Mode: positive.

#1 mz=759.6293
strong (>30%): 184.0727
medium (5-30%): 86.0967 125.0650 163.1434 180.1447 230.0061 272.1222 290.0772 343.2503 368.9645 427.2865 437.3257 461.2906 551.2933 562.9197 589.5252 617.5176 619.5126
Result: Fragments with one fitting formula: 163.1434 C7H19N2O2+, 86.0967 C5H12N+. Retention time: 8.1 min.

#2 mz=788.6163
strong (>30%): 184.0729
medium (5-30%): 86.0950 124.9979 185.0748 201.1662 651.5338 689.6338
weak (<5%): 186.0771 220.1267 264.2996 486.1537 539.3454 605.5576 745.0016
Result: Likely formula C44H86NO8P ([M+H]+, ion C44H87NO8P+). Retention time: 9.3 min.
Peak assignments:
  184.0729 C5H15NO4P+

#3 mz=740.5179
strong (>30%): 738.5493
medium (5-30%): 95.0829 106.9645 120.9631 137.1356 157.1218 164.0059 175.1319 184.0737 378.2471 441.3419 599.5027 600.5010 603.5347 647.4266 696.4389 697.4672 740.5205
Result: Best ion formula, uncertain: C41H75NO8P+. A better scan would help confirm this. Retention time: 10.7 min.

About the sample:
Study organism: Homo sapiens
Mass spectrometer: maXis
Preparation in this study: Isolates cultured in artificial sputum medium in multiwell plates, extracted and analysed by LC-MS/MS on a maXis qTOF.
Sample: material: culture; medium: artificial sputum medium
Dataset: CF Strains ASM Media
